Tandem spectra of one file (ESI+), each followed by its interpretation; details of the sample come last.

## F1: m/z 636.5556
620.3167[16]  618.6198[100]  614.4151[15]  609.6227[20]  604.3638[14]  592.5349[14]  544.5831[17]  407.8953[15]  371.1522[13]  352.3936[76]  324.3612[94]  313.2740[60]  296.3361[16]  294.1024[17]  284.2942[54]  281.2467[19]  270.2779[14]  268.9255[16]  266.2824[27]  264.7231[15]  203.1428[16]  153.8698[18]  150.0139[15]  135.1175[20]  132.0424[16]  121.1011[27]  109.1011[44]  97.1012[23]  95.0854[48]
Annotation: Ion formula probably C39H74NO5+. RT 61.8 min.
Annotated peaks: 352.3936 = C24H50N+; 324.3612 = C22H46N+; 313.2740 = C19H37O3+; 284.2942 = C18H38NO+; 281.2467 = C18H33O2+; 270.2779 = C17H36NO+; 266.2824 = C18H36N+; 203.1428 = C14H19O+; 135.1175 = C10H15+; 121.1011 = C9H13+; 109.1011 = C8H13+; 97.1012 = C7H13+; 95.0854 = C7H11+

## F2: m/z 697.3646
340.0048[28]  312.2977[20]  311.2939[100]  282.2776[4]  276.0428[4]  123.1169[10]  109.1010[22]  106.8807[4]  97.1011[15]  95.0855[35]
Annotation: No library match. Formula: undetermined. Fragments with one fitting formula: 123.1169 C9H15+, 109.1010 C8H13+, 97.1011 C7H13+, 95.0855 C7H11+. RT 61.2 min.

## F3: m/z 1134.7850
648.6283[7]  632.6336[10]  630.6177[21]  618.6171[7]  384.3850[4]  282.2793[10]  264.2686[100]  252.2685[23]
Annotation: Tentatively iGb3Cer d18:1/24:1, CCCCCCCCC=CCCCCCCCCCCCCCC(=O)NC(COC1OC(CO)C(OC2OC(CO)C(O)C(OC3OC(CO)C(O)C(O)C3O)C2O)C(O)C1O)C(O)C=CCCCCCCCCCCCCC or a related isomer (C60H111NO18, [M+H]+). Likely class: Sphingolipids. RT 61.8 min.
Annotated peaks: 648.6283 = C42H82NO3+; 632.6336 = C42H82NO2+; 630.6177 = C42H80NO2+; 384.3850 = C24H50NO2+; 282.2793 = C18H36NO+; 264.2686 = C18H34N+; 252.2685 = C17H34N+
Chance of each structure for C60H111NO18 [M+H]+: 30% CCCCCCCCC=CCCCCCCCCCCCCCC(=O)NC(COC1OC(CO)C(OC2OC(CO)C(OC3OC(CO)C(O)C(O)C3O)C(O)C2O)C(O)C1O)C(O)C=CCCCCCCCCCCCCC; 22% iGb3Cer d18:1/24:1, CCCCCCCCC=CCCCCCCCCCCCCCC(=O)NC(COC1OC(CO)C(OC2OC(CO)C(O)C(OC3OC(CO)C(O)C(O)C3O)C2O)C(O)C1O)C(O)C=CCCCCCCCCCCCCC; 48% other

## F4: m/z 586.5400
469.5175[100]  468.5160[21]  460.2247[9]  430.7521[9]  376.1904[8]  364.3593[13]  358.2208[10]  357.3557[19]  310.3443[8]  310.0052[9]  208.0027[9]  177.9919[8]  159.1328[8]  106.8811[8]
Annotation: Ion formula probably C35H72NO5+. RT 61.8 min.

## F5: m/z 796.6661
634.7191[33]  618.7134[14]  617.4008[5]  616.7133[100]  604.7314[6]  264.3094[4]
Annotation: Ion formula C47H90NO8+; adduct and structure open. This scan alone may not settle the call. Much of the strong signal is not assigned to this ion. RT 62.5 min.

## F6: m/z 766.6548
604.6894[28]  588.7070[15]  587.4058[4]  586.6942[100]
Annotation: Ion formula probably C46H88NO7+. Much of the strong signal is not assigned to this ion. RT 62.1 min.

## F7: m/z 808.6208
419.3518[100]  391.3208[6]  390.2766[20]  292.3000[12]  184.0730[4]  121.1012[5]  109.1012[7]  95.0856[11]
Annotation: Ion formula probably C47H87NO7P+. Likely class: Glycerophospholipids. RT 62.4 min.
Annotated peaks: 419.3518 = C27H47O3+; 391.3208 = C25H43O3+; 292.3000 = C20H38N+; 184.0730 = C5H15NO4P+; 121.1012 = C9H13+; 109.1012 = C8H13+; 95.0856 = C7H11+

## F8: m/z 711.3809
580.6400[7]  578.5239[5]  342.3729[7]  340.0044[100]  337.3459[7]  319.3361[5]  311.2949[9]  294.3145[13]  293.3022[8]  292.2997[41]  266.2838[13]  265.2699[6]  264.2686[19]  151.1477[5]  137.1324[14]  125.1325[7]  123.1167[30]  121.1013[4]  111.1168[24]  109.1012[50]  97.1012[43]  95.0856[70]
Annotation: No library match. Formula: undetermined. Fragments with one fitting formula: 151.1477 C11H19+, 137.1324 C10H17+, 125.1325 C9H17+, 123.1167 C9H15+, 111.1168 C8H15+, 109.1012 C8H13+, 97.1012 C7H13+, 95.0856 C7H11+. RT 61.7 min.

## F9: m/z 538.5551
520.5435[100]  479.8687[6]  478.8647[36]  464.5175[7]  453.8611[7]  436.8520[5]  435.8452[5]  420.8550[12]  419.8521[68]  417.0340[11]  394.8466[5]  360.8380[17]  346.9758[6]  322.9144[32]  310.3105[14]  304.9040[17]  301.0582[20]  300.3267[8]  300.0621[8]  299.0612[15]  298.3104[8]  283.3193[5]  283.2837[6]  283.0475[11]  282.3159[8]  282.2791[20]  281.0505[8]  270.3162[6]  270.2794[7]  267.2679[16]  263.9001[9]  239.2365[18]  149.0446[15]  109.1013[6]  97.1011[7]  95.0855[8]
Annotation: Ion formula probably C35H72NO2+. RT 62.8 min.

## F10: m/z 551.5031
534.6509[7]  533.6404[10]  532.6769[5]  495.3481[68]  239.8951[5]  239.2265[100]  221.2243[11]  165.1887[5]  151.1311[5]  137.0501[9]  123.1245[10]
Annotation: Ion formula C35H67O4+; adduct and structure open. This scan alone may not settle the call. RT 61.8 min.

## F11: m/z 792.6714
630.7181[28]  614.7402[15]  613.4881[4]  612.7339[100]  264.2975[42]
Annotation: Ion formula C48H90NO7+; adduct and structure open. This scan alone may not settle the call. Much of the strong signal is not assigned to this ion. RT 62.0 min.

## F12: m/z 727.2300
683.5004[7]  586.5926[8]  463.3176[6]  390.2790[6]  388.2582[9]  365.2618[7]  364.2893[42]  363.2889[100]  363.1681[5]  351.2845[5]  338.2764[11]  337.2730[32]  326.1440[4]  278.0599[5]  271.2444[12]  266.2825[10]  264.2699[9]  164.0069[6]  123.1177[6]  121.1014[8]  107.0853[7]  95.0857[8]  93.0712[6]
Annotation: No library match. Formula: undetermined. Fragments with one fitting formula: 123.1177 C9H15+, 121.1014 C9H13+, 107.0853 C8H11+, 95.0857 C7H11+. RT 61.9 min.

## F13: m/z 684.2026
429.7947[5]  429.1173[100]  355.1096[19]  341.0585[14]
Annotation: Reads as siloxane background ion. This scan alone may not settle the call. RT 61.8 min.

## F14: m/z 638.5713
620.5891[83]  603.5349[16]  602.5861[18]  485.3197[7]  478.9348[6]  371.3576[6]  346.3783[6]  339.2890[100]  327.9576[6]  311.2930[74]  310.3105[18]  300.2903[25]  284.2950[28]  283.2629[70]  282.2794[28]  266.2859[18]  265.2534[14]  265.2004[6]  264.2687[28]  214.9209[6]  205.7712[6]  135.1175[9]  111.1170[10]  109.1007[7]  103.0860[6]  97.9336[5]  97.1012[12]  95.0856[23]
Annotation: Ion formula probably C39H76NO5+. This scan alone may not settle the call. RT 62.2 min.
Annotated peaks: 603.5349 = C39H71O4+ loss of H2O + NH3; 339.2890 = C21H39O3+; 311.2930 = C20H39O2+; 310.3105 = C20H40NO+; 300.2903 = C18H38NO2+; 284.2950 = C18H38NO+; 283.2629 = C18H35O2+; 282.2794 = C18H36NO+; 266.2859 = C18H36N+; 265.2534 = C18H33O+; 265.2004 = C13H29O5+; 264.2687 = C18H34N+; 135.1175 = C10H15+; 111.1170 = C8H15+; 109.1007 = C8H13+; 97.1012 = C7H13+; 95.0856 = C7H11+

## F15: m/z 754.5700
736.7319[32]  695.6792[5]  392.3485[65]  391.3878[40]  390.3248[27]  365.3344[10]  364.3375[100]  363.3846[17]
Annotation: Ion formula C43H81NO7P+; adduct and structure open. This scan alone may not settle the call. RT 62.8 min.

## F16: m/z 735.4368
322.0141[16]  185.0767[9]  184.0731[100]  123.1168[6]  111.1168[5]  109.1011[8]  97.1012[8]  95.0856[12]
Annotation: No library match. Formula: undetermined. Fragments with one fitting formula: 123.1168 C9H15+, 111.1168 C8H15+, 109.1011 C8H13+, 97.1012 C7H13+, 95.0856 C7H11+. RT 62.0 min.

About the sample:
Sample origin: Homo sapiens
Mass spectrometer: LTQ Orbitrap Velos
Preparation in this study: MPLEx chloroform/methanol extraction; lipid (organic) phase analysed by LC-MS/MS on LTQ Orbitrap Velos, positive mode, HSS T3 column.
Method: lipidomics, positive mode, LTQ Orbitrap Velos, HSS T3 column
Material: primary human airway epithelial cells
Time: 36 h
Treatment: mock infection
Extract: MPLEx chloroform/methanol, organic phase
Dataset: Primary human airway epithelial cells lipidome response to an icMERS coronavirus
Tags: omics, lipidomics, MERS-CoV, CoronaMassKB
